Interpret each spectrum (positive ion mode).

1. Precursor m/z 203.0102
s > 30 %:
185.000 [C8H6ClO3+ loss of H2O] / 203.010 [C8H8ClO4+ (precursor)]
m 10–30 %:
157.005 [C7H6ClO2+ loss of CH2O2]
w ≤ 10 %:
149.023 [C8H5O3+ loss of H3ClO] / 150.031 / 161.000
Interpretation: [M+H]+ of C8H7ClO4; a weak lead is 1-(3-chloro-2,4,6-trihydroxyphenyl)ethanone, CC(=O)c1c(O)cc(O)c(Cl)c1O or something close to it. Retention 2.9 min.
Chance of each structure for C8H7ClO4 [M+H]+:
  0.41 1-(3-chloro-2,4,6-trihydroxyphenyl)ethanone, CC(=O)c1c(O)cc(O)c(Cl)c1O
  0.59 other

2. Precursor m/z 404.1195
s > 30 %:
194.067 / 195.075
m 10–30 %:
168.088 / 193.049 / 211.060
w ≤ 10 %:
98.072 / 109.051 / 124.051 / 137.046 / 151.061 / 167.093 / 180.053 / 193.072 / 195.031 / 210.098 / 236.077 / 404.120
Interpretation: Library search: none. Tentative formulas, best first: C17H18N5O7+, score 0.42. Low-mass fragments fit 168.088 C6H10N5O+, 137.046 C5H5N4O+, 124.051 C5H6N3O+. Retention 3.0 min.

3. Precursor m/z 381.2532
s > 30 %:
190.086 [C11H12NO2+] / 190.159 [C13H20N+]
m 10–30 %:
308.201 [C21H26NO+ loss of C3H7NO]
w ≤ 10 %:
141.056 / 224.915 / 276.181 / 336.195 [C22H26NO2+ loss of C2H7N]
Interpretation: Tentatively CCC(Cc1ccc(C)cc1)(C(=O)c1ccc(N2CCOCC2)cc1)N(C)C (C24H32N2O2, [M+H]+). Retention 3.0 min.
Chance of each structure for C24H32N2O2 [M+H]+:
  0.58 CCC(Cc1ccc(C)cc1)(C(=O)c1ccc(N2CCOCC2)cc1)N(C)C
  0.04 CCC(Cc1ccccc1C)(C(=O)c1ccc(N2CCOCC2)cc1)N(C)C
  0.38 other

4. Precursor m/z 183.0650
s > 30 %:
165.055 [C9H9O3+ loss of H2O] / 183.065 [C9H11O4+ (precursor)]
m 10–30 %:
74.097 / 137.060 [C8H9O2+ loss of CH2O2] / 141.054 [C7H9O3+ loss of C2H2O]
w ≤ 10 %:
57.071 / 72.938 / 105.033 [C7H5O+ loss of C2H6O3] / 109.065 [C7H9O+ loss of C2H2O3] / 113.964 / 131.974 / 132.959 / 142.981 / 155.974 / 172.797 / 177.956
Interpretation: [M+H]+ of C9H10O4; a weak lead is 4-O-Methylphloracetophenone, COc1cc(O)c(C(C)=O)c(O)c1 or something close to it. Retention 3.1 min.
Chance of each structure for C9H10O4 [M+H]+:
  0.17 4-O-Methylphloracetophenone, COc1cc(O)c(C(C)=O)c(O)c1
  0.09 COc1cc(O)cc(O)c1C(C)=O
  0.74 other

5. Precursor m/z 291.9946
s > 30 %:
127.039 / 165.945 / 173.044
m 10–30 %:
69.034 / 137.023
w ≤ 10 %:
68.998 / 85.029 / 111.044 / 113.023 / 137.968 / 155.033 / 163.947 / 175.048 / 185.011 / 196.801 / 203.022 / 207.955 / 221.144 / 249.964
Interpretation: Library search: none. Formula: undetermined. Low-mass fragments fit 69.034 C4H5O+. Retention 3.3 min.

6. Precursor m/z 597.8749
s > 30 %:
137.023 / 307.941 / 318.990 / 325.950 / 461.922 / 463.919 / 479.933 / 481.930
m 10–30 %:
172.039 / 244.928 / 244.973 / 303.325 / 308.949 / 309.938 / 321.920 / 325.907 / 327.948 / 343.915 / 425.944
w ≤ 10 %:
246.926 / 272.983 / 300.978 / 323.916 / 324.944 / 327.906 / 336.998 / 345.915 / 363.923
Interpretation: Likely inorganic or metal-containing ion. Retention 3.4 min.

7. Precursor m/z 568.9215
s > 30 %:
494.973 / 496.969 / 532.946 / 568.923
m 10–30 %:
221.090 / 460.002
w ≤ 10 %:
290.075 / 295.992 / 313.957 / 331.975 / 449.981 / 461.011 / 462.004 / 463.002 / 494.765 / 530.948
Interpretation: Likely inorganic or metal-containing ion. Retention 3.4 min.

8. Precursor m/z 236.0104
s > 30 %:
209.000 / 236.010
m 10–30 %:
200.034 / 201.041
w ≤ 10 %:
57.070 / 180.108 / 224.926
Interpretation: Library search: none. Formula: undetermined. Losses from the precursor: HCN to 209.000, HCl to 200.034. Retention 3.4 min.

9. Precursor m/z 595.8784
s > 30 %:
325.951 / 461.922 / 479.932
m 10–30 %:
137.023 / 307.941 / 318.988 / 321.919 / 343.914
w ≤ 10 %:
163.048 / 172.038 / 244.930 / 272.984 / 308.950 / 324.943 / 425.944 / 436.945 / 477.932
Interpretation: Likely inorganic or metal-containing ion. Retention 3.4 min.

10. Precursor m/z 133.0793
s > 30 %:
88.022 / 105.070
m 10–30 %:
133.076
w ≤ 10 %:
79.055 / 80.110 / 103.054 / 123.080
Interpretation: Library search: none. Formula: undetermined. Losses from the precursor: C2H7N to 88.022. Retention 3.4 min.

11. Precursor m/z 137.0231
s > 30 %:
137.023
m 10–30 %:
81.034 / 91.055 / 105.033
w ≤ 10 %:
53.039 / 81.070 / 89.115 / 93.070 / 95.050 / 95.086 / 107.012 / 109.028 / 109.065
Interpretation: The ion is C7H5O3+. Retention 3.4 min.

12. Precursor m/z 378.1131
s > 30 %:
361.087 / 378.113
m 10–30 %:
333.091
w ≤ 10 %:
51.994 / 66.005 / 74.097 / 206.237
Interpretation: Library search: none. Tentative formulas, best first: C20H19F3NOS+, score 0.48; C18H22ClN3O2P+, score 0.13; C25H16NO3+, score 0.13. Losses from the precursor: NH3 to 361.087, CH3NO to 333.091. Low-mass fragments fit 74.097 C4H12N+. Retention 3.5 min.

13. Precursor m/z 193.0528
s > 30 %:
158.084 [C10H10N2+•] / 193.053 [C10H10ClN2+ (precursor)]
w ≤ 10 %:
66.031 / 137.096 / 145.103 / 157.076 [C10H9N2+ loss of HCl] / 166.041 [C9H9ClN+ loss of HCN]
Interpretation: Likely formula C10H9ClN2 ([M+H]+, ion C10H10ClN2+). Retention 3.6 min.

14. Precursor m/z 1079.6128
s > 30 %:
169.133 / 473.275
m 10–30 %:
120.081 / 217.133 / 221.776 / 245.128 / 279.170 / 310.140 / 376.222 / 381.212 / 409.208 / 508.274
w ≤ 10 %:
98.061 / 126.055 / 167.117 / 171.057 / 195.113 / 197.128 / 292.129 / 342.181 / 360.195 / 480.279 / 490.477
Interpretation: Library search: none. Formula: undetermined. Low-mass fragments fit 169.133 C9H17N2O+, 126.055 C6H8NO2+, 120.081 C8H10N+, 98.061 C5H8NO+. Often a marker: 120.081 (phenylalanine immonium); isomers are possible. Retention 3.7 min.

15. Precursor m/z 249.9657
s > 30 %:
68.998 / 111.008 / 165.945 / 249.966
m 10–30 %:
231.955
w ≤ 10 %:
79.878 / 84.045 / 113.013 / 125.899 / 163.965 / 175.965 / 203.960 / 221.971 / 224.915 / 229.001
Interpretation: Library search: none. Formula: undetermined. Losses from the precursor: H2O to 231.955. Low-mass fragments fit 111.008 C5H3O3+. Retention 3.7 min.

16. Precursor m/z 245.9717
s > 30 %:
68.998 [C3HO2+] / 111.008 [C5H3O3+] / 161.951 [C5H2Cl2NO+ loss of C4H4O2] / 245.972 [C9H6Cl2NO3+ (precursor)]
m 10–30 %:
227.961 [C9H4Cl2NO2+ loss of H2O]
w ≤ 10 %:
135.971 / 159.971 / 171.971 [C7H4Cl2N+ loss of C2H2O3] / 189.982 / 199.966 [C8H4Cl2NO+ loss of CH2O2] / 217.977 [C8H6Cl2NO2+ loss of CO]
Interpretation: Likely formula C9H5Cl2NO3 ([M+H]+, ion C9H6Cl2NO3+). Retention 3.7 min.

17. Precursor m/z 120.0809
s > 30 %:
92.058 / 103.055 [C8H7+ loss of NH3] / 120.081 [C8H10N+ (precursor)]
m 10–30 %:
91.054 [C7H7+ loss of CH3N] / 93.070 [C7H9+ loss of HCN]
w ≤ 10 %:
102.092
Interpretation: The ion is C8H10N+. Retention 3.9 min.

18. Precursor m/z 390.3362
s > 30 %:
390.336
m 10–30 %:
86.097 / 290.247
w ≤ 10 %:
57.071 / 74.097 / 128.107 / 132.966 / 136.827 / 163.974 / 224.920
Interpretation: The ion is C25H44NO2+. Retention 4.0 min.

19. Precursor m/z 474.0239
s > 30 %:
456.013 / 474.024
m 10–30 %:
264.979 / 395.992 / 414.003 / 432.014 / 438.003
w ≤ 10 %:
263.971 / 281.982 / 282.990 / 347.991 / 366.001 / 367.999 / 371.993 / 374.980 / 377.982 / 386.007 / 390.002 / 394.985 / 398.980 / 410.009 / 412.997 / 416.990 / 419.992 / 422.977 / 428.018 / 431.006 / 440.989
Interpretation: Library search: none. Formula: undetermined. Losses from the precursor: H2O to 456.013, 2 H2O to 438.003, C2H2O to 432.014, C2H4O2 to 414.003. Retention 4.0 min.

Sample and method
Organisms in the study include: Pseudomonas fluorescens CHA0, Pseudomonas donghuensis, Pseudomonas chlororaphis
Mass spectrometer: Q Exactive HF
Study design: Three plant-growth-promoting Pseudomonas strains and their Tn5 mutants were extracted with dichloromethane and profiled by LC-MS/MS. The design compares mutants with wild types to identify metabolites controlled by the GacS/GacA two-component system.
Preparation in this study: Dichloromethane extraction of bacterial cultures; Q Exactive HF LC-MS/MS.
Run details: extract: dichloromethane
Data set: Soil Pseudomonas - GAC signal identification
